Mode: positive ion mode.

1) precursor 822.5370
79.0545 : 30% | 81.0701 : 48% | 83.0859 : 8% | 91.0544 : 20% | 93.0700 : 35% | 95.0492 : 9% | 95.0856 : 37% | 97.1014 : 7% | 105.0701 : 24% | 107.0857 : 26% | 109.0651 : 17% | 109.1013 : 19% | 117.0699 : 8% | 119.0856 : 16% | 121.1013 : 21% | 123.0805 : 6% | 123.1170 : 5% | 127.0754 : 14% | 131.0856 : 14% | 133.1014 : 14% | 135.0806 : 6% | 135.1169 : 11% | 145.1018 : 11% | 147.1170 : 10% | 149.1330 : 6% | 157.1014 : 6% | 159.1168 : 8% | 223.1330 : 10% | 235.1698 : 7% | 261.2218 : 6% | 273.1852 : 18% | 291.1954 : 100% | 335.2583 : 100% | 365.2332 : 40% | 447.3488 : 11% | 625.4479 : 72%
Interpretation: Ion C45H76NO12+, likely [M+NH4]+ of C45H72O12; structure open. Estimated probability 0.75. RT 14.1 min.
Annotated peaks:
- 79.0545 C6H7+
- 81.0701 C6H9+
- 83.0859 C6H11+
- 91.0544 C7H7+
- 93.0700 C7H9+
- 95.0492 C6H7O+
- 95.0856 C7H11+
- 97.1014 C7H13+
- 105.0701 C8H9+
- 107.0857 C8H11+
- 109.0651 C7H9O+
- 109.1013 C8H13+
- 117.0699 C9H9+
- 119.0856 C9H11+
- 121.1013 C9H13+
- 123.0805 C8H11O+
- 123.1170 C9H15+
- 127.0754 C7H11O2+
- 131.0856 C10H11+
- 133.1014 C10H13+
- 135.0806 C9H11O+
- 135.1169 C10H15+
- 145.1018 C11H13+
- 147.1170 C11H15+
- 149.1330 C11H17+
- 157.1014 C12H13+
- 159.1168 C12H15+
- 223.1330 C13H19O3+
- 235.1698 C15H23O2+
- 261.2218 C18H29O+
- 273.1852 C18H25O2+
- 291.1954 C18H27O3+
- 335.2583 C21H35O3+
- 365.2332 C21H33O5+
- 447.3488 C28H47O4+
- 625.4479 C39H61O6+ (C6H15NO6 lost)

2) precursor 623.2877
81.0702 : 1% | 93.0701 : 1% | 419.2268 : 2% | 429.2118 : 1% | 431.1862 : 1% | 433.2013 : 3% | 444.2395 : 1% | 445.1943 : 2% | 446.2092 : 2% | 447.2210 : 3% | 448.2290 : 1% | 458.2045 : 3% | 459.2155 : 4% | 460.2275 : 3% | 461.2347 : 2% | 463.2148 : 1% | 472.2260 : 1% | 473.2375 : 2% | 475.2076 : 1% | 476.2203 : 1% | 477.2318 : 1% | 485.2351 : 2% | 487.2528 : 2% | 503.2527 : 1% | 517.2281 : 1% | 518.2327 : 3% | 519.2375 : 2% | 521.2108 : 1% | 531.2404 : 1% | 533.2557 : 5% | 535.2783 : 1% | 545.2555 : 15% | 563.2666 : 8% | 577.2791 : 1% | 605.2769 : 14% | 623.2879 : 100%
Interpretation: Ion C36H39N4O6+, likely [M+H]+ of C36H38N4O6; structure open. Likely class: Tetrapyrroles and derivatives. Estimated probability 0.86. RT 14.2 min.
Annotated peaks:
- 81.0702 C6H9+
- 93.0701 C7H9+
- 419.2268 C30H29NO+•
- 429.2118 C22H29N4O5+ (C14H10O lost)
- 446.2092 C26H28N3O4+ (C10H11NO2 lost)
- 447.2210 C31H29NO2+•
- 448.2290 C31H30NO2+ (C5H9N3O4 lost)
- 460.2275 C32H30NO2+ (C4H9N3O4 lost)
- 461.2347 C30H29N4O+ (C6H10O5 lost)
- 463.2148 C29H27N4O2+ (C7H12O4 lost)
- 473.2375 C33H31NO2+•
- 477.2318 C35H29N2+ (CH10N2O6 lost)
- 487.2528 C34H33NO2+•
- 503.2527 C30H35N2O5+ (C6H4N2O lost)
- 518.2327 C34H32NO4+ (C2H7N3O2 lost)
- 531.2404 C33H31N4O3+ (C3H8O3 lost)
- 533.2557 C33H33N4O3+ (C3H6O3 lost)
- 545.2555 C34H33N4O3+ (C2H6O3 lost)
- 563.2666 C34H35N4O4+ (C2H4O2 lost)
- 577.2791 C35H37N4O4+ (CH2O2 lost)
- 605.2769 C36H37N4O5+ (H2O lost)
- 623.2879 precursor

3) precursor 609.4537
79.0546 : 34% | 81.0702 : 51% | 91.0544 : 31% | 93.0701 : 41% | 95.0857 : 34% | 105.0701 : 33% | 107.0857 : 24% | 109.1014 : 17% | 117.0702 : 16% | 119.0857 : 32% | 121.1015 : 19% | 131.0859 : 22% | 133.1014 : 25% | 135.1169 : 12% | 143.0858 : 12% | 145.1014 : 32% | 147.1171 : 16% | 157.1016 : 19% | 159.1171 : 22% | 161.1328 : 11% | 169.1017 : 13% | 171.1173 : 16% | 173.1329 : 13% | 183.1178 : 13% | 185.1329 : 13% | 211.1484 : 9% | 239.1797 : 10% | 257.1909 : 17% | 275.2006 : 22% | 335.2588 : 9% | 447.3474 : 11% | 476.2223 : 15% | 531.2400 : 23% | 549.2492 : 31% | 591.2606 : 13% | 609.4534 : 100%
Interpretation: Ion formula probably C39H61O5+. RT 14.0 min.
Annotated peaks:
- 79.0546 C6H7+
- 81.0702 C6H9+
- 91.0544 C7H7+
- 93.0701 C7H9+
- 95.0857 C7H11+
- 105.0701 C8H9+
- 107.0857 C8H11+
- 109.1014 C8H13+
- 117.0702 C9H9+
- 119.0857 C9H11+
- 121.1015 C9H13+
- 131.0859 C10H11+
- 133.1014 C10H13+
- 135.1169 C10H15+
- 143.0858 C11H11+
- 145.1014 C11H13+
- 147.1171 C11H15+
- 157.1016 C12H13+
- 159.1171 C12H15+
- 161.1328 C12H17+
- 169.1017 C13H13+
- 171.1173 C13H15+
- 173.1329 C13H17+
- 183.1178 C14H15+
- 185.1329 C14H17+
- 211.1484 C16H19+
- 239.1797 C18H23+
- 257.1909 C18H25O+
- 275.2006 C18H27O2+
- 335.2588 C21H35O3+
- 447.3474 C28H47O4+ (C11H14O lost)
- 609.4534 precursor

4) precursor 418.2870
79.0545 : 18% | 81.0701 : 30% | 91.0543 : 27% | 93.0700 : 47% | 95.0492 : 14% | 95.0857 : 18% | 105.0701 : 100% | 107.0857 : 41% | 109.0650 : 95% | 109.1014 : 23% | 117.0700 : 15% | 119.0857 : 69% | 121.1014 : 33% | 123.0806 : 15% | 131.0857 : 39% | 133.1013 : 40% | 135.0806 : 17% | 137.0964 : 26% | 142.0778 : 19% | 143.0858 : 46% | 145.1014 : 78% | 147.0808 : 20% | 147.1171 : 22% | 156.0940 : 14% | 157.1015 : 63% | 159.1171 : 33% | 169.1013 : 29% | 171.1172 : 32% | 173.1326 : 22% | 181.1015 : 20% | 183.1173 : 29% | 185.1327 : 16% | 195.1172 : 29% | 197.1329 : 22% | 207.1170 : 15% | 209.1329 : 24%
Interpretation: Low-mass fragments fit 173.1326 C13H17+, 171.1172 C13H15+, 169.1013 C13H13+, 159.1171 C12H15+, 157.1015 C12H13+, 147.1171 C11H15+, 145.1014 C11H13+, 143.0858 C11H11+, 137.0964 C9H13O+, 135.0806 C9H11O+, 133.1013 C10H13+, 131.0857 C10H11+, 123.0806 C8H11O+, 121.1014 C9H13+, 119.0857 C9H11+, 117.0700 C9H9+, 109.1014 C8H13+, 109.0650 C7H9O+, 107.0857 C8H11+, 105.0701 C8H9+, 95.0857 C7H11+, 95.0492 C6H7O+, 93.0700 C7H9+, 91.0543 C7H7+, 81.0701 C6H9+, 79.0545 C6H7+. Tentative formulas, best first: C26H41ClNO+ (100% of fragment height). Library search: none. RT 13.9 min.

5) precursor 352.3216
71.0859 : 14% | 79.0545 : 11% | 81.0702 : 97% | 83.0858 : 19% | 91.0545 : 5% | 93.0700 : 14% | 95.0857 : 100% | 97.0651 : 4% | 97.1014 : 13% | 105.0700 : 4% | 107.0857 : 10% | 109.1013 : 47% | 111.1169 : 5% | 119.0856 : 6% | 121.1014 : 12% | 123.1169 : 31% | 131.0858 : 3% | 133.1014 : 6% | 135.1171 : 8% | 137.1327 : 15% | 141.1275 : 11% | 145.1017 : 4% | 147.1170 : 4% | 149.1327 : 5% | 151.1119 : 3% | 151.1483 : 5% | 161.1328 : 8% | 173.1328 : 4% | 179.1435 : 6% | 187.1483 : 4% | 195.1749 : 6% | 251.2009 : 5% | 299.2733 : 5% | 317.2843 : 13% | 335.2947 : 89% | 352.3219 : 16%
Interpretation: A weak lead: FA 22:3, C22H38O2, [M+NH4]+. Estimated probability 0.55. RT 13.8 min.
Annotated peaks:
- 71.0859 C5H11+
- 79.0545 C6H7+
- 81.0702 C6H9+
- 83.0858 C6H11+
- 91.0545 C7H7+
- 93.0700 C7H9+
- 95.0857 C7H11+
- 97.0651 C6H9O+
- 97.1014 C7H13+
- 105.0700 C8H9+
- 107.0857 C8H11+
- 109.1013 C8H13+
- 111.1169 C8H15+
- 119.0856 C9H11+
- 121.1014 C9H13+
- 123.1169 C9H15+
- 133.1014 C10H13+
- 135.1171 C10H15+
- 137.1327 C10H17+
- 141.1275 C9H17O+
- 147.1170 C11H15+
- 149.1327 C11H17+
- 151.1483 C11H19+
- 161.1328 C12H17+ (C10H25NO2 lost)
- 179.1435 C12H19O+ (C10H23NO lost)
- 195.1749 C13H23O+ (C9H19NO lost)
- 251.2009 C16H27O2+ (C6H15N lost)
- 299.2733 C22H35+ (2 H2O + NH3 lost)
- 317.2843 C22H37O+ (H2O + NH3 lost)
- 335.2947 C22H39O2+ (NH3 lost)
- 352.3219 precursor

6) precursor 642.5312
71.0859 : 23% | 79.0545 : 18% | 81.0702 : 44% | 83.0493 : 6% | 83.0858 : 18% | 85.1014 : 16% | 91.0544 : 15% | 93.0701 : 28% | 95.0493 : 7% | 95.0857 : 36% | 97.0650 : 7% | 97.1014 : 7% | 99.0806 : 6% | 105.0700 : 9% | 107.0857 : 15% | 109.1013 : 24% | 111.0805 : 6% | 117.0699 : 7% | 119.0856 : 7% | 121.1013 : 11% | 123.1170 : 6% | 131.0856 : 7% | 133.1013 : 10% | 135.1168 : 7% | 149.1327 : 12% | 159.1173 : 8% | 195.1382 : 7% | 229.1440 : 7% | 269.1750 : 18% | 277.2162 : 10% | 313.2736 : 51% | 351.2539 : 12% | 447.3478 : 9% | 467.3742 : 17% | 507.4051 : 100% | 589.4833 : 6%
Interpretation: Ion formula probably C37H72NO7+. Estimated probability 0.51. RT 13.9 min.
Annotated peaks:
- 71.0859 C5H11+
- 79.0545 C6H7+
- 81.0702 C6H9+
- 83.0493 C5H7O+
- 83.0858 C6H11+
- 85.1014 C6H13+
- 91.0544 C7H7+
- 93.0701 C7H9+
- 95.0493 C6H7O+
- 95.0857 C7H11+
- 97.0650 C6H9O+
- 97.1014 C7H13+
- 99.0806 C6H11O+
- 105.0700 C8H9+
- 107.0857 C8H11+
- 109.1013 C8H13+
- 111.0805 C7H11O+
- 117.0699 C9H9+
- 119.0856 C9H11+
- 121.1013 C9H13+
- 123.1170 C9H15+
- 131.0856 C10H11+
- 133.1013 C10H13+
- 135.1168 C10H15+
- 149.1327 C11H17+
- 159.1173 C12H15+
- 195.1382 C12H19O2+
- 229.1440 C12H21O4+
- 269.1750 C15H25O4+
- 277.2162 C18H29O2+
- 313.2736 C19H37O3+
- 351.2539 C21H35O4+
- 467.3742 C28H51O5+ (C9H21NO2 lost)
- 589.4833 C37H65O5+ (2 H2O + NH3 lost)

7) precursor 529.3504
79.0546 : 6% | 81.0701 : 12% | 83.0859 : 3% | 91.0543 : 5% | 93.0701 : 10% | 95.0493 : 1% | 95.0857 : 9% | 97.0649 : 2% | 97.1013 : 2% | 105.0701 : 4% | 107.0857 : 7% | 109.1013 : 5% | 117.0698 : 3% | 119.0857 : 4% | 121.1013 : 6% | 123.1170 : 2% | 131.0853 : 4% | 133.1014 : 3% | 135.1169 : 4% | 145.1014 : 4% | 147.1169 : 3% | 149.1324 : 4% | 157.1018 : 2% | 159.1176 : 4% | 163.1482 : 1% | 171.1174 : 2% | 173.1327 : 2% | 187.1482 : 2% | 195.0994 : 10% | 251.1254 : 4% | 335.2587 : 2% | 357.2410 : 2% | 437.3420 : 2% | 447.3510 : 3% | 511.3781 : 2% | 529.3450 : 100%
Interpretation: Low-mass fragments fit 173.1327 C13H17+, 171.1174 C13H15+, 163.1482 C12H19+, 159.1176 C12H15+, 157.1018 C12H13+, 149.1324 C11H17+, 147.1169 C11H15+, 145.1014 C11H13+, 135.1169 C10H15+, 133.1014 C10H13+, 131.0853 C10H11+, 123.1170 C9H15+, 121.1013 C9H13+, 119.0857 C9H11+, 117.0698 C9H9+, 109.1013 C8H13+, 107.0857 C8H11+, 105.0701 C8H9+, 97.1013 C7H13+, 97.0649 C6H9O+, 95.0857 C7H11+, 95.0493 C6H7O+, 93.0701 C7H9+, 91.0543 C7H7+, 83.0859 C6H11+, 81.0701 C6H9+, 79.0546 C6H7+. Tentative formulas, best first: C30H50NaO6+ (100% of fragment height). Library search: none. RT 14.1 min.

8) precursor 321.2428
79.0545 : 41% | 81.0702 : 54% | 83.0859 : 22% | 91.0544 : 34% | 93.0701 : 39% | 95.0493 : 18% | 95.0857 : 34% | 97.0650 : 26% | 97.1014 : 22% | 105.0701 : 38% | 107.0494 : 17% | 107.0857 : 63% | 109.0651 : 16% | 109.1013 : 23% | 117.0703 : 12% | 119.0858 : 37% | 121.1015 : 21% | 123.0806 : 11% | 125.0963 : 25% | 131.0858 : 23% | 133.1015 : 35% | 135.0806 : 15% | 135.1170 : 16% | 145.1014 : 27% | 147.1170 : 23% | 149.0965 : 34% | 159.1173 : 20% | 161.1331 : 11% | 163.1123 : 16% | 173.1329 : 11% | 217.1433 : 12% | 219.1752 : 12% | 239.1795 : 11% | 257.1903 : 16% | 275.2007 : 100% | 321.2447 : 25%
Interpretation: A weak lead: FA 18:4;O ethyl ester, C20H32O3, [M+H]+. Estimated probability 0.69. RT 14.0 min.
Annotated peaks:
- 79.0545 C6H7+
- 81.0702 C6H9+
- 83.0859 C6H11+
- 91.0544 C7H7+
- 93.0701 C7H9+
- 95.0493 C6H7O+
- 95.0857 C7H11+
- 97.0650 C6H9O+
- 97.1014 C7H13+
- 105.0701 C8H9+
- 107.0494 C7H7O+
- 107.0857 C8H11+
- 109.0651 C7H9O+
- 109.1013 C8H13+
- 117.0703 C9H9+
- 119.0858 C9H11+
- 121.1015 C9H13+
- 123.0806 C8H11O+ (C12H22O2 lost)
- 125.0963 C8H13O+ (C12H20O2 lost)
- 131.0858 C10H11+ (C10H22O3 lost)
- 133.1015 C10H13+ (C10H20O3 lost)
- 135.0806 C9H11O+ (C11H22O2 lost)
- 135.1170 C10H15+ (C10H18O3 lost)
- 145.1014 C11H13+ (C9H20O3 lost)
- 147.1170 C11H15+ (C9H18O3 lost)
- 149.0965 C10H13O+ (C10H20O2 lost)
- 159.1173 C12H15+ (C8H18O3 lost)
- 161.1331 C12H17+ (C8H16O3 lost)
- 163.1123 C11H15O+ (C9H18O2 lost)
- 173.1329 C13H17+ (C7H16O3 lost)
- 219.1752 C15H23O+ (C5H10O2 lost)
- 239.1795 C18H23+ (C2H10O3 lost)
- 257.1903 C18H25O+ (C2H8O2 lost)
- 275.2007 C18H27O2+ (C2H6O lost)
- 321.2447 precursor

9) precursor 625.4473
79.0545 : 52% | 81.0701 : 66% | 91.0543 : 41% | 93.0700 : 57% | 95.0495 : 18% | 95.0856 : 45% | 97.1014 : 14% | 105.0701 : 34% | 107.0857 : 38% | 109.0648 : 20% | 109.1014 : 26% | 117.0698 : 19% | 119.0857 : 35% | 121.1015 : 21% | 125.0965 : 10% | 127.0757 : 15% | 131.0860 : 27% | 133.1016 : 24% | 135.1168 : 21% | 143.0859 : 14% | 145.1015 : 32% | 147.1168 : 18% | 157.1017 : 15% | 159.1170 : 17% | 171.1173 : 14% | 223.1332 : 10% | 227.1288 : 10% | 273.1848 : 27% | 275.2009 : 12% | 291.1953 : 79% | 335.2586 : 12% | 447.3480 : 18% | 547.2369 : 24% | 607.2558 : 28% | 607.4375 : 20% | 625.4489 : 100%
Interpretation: Ion formula probably C39H61O6+. Estimated probability 0.56. RT 14.1 min.
Annotated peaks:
- 79.0545 C6H7+
- 81.0701 C6H9+
- 91.0543 C7H7+
- 93.0700 C7H9+
- 95.0495 C6H7O+
- 95.0856 C7H11+
- 97.1014 C7H13+
- 105.0701 C8H9+
- 107.0857 C8H11+
- 109.0648 C7H9O+
- 109.1014 C8H13+
- 117.0698 C9H9+
- 119.0857 C9H11+
- 121.1015 C9H13+
- 125.0965 C8H13O+
- 127.0757 C7H11O2+
- 131.0860 C10H11+
- 133.1016 C10H13+
- 135.1168 C10H15+
- 143.0859 C11H11+
- 145.1015 C11H13+
- 147.1168 C11H15+
- 157.1017 C12H13+
- 159.1170 C12H15+
- 171.1173 C13H15+
- 223.1332 C13H19O3+
- 227.1288 C12H19O4+
- 273.1848 C18H25O2+
- 275.2009 C18H27O2+
- 291.1953 C18H27O3+
- 335.2586 C21H35O3+
- 447.3480 C28H47O4+ (C11H14O2 lost)
- 607.4375 C39H59O5+ (H2O lost)
- 625.4489 precursor

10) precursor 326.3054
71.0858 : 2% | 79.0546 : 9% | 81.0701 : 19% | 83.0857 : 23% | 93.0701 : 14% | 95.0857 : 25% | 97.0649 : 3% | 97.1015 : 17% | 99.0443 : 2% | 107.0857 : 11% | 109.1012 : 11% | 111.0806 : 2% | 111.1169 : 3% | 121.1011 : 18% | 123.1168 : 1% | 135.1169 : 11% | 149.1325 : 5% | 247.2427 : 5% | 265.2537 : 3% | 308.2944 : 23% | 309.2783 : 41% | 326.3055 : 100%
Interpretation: A weak lead: NAE 18:1, C20H39NO2, [M+H]+. Estimated probability 0.53. RT 13.9 min.
Annotated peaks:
- 71.0858 C5H11+
- 79.0546 C6H7+
- 81.0701 C6H9+
- 83.0857 C6H11+
- 93.0701 C7H9+
- 95.0857 C7H11+
- 97.0649 C6H9O+
- 97.1015 C7H13+
- 99.0443 C5H7O2+
- 107.0857 C8H11+
- 109.1012 C8H13+
- 111.0806 C7H11O+
- 111.1169 C8H15+
- 121.1011 C9H13+
- 135.1169 C10H15+ (C10H25NO2 lost)
- 149.1325 C11H17+ (C9H23NO2 lost)
- 247.2427 C18H31+ (C2H9NO2 lost)
- 265.2537 C18H33O+ (C2H7NO lost)
- 308.2944 C20H38NO+ (H2O lost)
- 309.2783 C20H37O2+ (NH3 lost)
- 326.3055 precursor

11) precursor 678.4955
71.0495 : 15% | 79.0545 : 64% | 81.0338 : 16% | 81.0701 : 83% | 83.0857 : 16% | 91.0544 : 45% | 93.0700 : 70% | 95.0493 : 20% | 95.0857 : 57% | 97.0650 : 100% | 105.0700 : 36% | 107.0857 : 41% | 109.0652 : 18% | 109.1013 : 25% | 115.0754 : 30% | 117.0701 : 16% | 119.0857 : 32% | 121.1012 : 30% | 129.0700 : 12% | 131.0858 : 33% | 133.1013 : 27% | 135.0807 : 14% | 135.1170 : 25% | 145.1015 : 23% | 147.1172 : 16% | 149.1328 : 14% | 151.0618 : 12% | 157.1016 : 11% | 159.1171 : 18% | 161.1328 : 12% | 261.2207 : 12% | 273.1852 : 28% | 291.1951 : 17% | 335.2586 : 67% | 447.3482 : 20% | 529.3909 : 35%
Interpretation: Ion formula probably C39H68NO8+. Estimated probability 0.69. RT 14.2 min.
Annotated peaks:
- 71.0495 C4H7O+
- 79.0545 C6H7+
- 81.0338 C5H5O+
- 81.0701 C6H9+
- 83.0857 C6H11+
- 91.0544 C7H7+
- 93.0700 C7H9+
- 95.0493 C6H7O+
- 95.0857 C7H11+
- 97.0650 C6H9O+
- 105.0700 C8H9+
- 107.0857 C8H11+
- 109.0652 C7H9O+
- 109.1013 C8H13+
- 115.0754 C6H11O2+
- 117.0701 C9H9+
- 119.0857 C9H11+
- 121.1012 C9H13+
- 129.0700 C10H9+
- 131.0858 C10H11+
- 133.1013 C10H13+
- 135.0807 C9H11O+
- 135.1170 C10H15+
- 145.1015 C11H13+
- 147.1172 C11H15+
- 149.1328 C11H17+
- 157.1016 C12H13+
- 159.1171 C12H15+
- 161.1328 C12H17+
- 261.2207 C18H29O+
- 273.1852 C18H25O2+
- 291.1951 C18H27O3+
- 335.2586 C21H35O3+
- 447.3482 C28H47O4+
- 529.3909 C33H53O5+ (C6H15NO3 lost)

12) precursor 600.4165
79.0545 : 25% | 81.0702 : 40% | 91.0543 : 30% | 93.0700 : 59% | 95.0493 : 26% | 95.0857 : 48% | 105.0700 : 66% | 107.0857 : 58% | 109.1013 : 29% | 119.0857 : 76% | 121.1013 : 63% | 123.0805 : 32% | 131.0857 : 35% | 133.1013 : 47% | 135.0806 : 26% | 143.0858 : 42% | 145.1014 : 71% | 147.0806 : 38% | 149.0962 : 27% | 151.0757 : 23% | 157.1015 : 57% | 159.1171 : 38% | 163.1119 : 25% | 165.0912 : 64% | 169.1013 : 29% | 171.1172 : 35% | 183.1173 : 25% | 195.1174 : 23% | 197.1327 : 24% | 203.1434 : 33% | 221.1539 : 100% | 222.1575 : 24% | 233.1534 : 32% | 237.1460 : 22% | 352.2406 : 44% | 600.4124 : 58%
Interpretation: Ion formula probably C40H55O4+. What was isolated is the M+1 isotope of that ion. Estimated probability 0.73. RT 14.1 min.

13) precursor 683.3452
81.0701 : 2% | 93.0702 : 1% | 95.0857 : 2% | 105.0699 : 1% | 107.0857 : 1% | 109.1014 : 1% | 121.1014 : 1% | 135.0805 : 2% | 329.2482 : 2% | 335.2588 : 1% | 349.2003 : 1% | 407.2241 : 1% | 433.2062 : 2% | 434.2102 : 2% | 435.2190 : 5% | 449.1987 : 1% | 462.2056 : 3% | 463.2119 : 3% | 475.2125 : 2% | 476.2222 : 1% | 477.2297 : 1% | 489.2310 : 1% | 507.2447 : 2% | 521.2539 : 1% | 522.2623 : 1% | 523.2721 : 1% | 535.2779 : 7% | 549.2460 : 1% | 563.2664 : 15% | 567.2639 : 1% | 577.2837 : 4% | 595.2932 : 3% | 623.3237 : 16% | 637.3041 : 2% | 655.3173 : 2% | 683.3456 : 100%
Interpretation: Neutral losses: C2H6O to 637.3041, C2H4O2 to 623.3237. Low-mass fragments fit 135.0805 C9H11O+, 121.1014 C9H13+, 109.1014 C8H13+, 107.0857 C8H11+, 105.0699 C8H9+, 95.0857 C7H11+, 93.0702 C7H9+, 81.0701 C6H9+. Formula: undetermined. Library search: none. RT 14.0 min.

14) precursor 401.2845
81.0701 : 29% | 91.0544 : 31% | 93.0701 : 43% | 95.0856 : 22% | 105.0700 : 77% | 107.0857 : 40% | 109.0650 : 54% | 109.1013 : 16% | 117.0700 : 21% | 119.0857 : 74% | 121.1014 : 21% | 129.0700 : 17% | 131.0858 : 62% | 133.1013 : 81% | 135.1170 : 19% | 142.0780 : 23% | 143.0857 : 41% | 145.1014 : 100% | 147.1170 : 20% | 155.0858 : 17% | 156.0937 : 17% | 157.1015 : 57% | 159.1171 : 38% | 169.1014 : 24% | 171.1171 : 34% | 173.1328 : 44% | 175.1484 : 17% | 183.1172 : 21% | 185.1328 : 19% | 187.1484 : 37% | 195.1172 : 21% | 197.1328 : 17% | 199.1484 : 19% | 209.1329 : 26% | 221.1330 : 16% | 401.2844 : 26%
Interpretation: Tentative formulas, best first: C29H37O+ (100% of fragment height). Assuming C29H37O+: main product ions: 221.1330 C17H17+, 209.1329 C16H17+, 199.1484 C15H19+, 197.1328 C15H17+, 195.1172 C15H15+, 187.1484 C14H19+, 185.1328 C14H17+, 183.1172 C14H15+, 175.1484 C13H19+, 173.1328 C13H17+, 171.1171 C13H15+, 169.1014 C13H13+, 159.1171 C12H15+, 157.1015 C12H13+, 155.0858 C12H11+, 147.1170 C11H15+, 145.1014 C11H13+, 143.0857 C11H11+, 135.1170 C10H15+, 133.1013 C10H13+, 131.0858 C10H11+, 129.0700 C10H9+, 121.1014 C9H13+, 119.0857 C9H11+, 117.0700 C9H9+, 109.1013 C8H13+, 109.0650 C7H9O+, 107.0857 C8H11+, 105.0700 C8H9+, 95.0856 C7H11+, 93.0701 C7H9+, 91.0544 C7H7+, 81.0701 C6H9+. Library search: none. RT 13.8 min.

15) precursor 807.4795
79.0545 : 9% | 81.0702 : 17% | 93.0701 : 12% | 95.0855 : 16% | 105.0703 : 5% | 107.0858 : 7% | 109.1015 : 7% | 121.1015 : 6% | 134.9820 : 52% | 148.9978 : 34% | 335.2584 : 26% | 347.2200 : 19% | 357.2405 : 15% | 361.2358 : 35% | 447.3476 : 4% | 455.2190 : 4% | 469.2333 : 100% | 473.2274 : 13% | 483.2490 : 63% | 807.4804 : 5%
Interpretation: Low-mass fragments fit 121.1015 C9H13+, 109.1015 C8H13+, 107.0858 C8H11+, 95.0855 C7H11+, 93.0701 C7H9+, 81.0702 C6H9+, 79.0545 C6H7+. Formula: undetermined. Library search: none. RT 14.2 min.

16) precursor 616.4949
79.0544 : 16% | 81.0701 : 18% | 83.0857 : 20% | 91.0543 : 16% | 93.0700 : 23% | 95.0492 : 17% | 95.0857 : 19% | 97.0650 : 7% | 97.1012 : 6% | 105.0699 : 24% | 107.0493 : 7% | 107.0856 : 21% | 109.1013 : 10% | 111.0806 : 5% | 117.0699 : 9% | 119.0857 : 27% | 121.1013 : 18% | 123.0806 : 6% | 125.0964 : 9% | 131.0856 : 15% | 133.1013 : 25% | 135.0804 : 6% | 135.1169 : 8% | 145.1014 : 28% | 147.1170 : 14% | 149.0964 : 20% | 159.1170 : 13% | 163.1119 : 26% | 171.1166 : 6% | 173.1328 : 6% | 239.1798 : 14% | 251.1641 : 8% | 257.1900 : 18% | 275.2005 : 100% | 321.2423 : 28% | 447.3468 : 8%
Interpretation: Tentative formulas, best first: C38H66NO5+ (100% of fragment height). If right, neutral C38H62O5, [M+NH4]+. Assuming C38H66NO5+: main product ions: 447.3468 C28H47O4+, 321.2423 C20H33O3+, 275.2005 C18H27O2+, 257.1900 C18H25O+, 251.1641 C15H23O3+, 239.1798 C18H23+, 173.1328 C13H17+, 171.1166 C13H15+, 163.1119 C11H15O+, 159.1170 C12H15+, 149.0964 C10H13O+, 147.1170 C11H15+, 145.1014 C11H13+, 135.1169 C10H15+, 135.0804 C9H11O+, 133.1013 C10H13+, 131.0856 C10H11+, 125.0964 C8H13O+, 123.0806 C8H11O+, 121.1013 C9H13+, 119.0857 C9H11+, 117.0699 C9H9+, 111.0806 C7H11O+, 109.1013 C8H13+, 107.0856 C8H11+, 107.0493 C7H7O+, 105.0699 C8H9+, 97.1012 C7H13+, 97.0650 C6H9O+, 95.0857 C7H11+, 95.0492 C6H7O+, 93.0700 C7H9+, 91.0543 C7H7+, 83.0857 C6H11+, 81.0701 C6H9+, 79.0544 C6H7+. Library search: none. RT 14.2 min.

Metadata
Source given for the study: Solanum lycopersicum
MS platform: Q Exactive
Method: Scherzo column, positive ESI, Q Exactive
Material: soil
Extract: methanol-water (1:1)
Data set: Tomato Endophyte Positive Mode
Tags: Tomato, Endophyte
Accession: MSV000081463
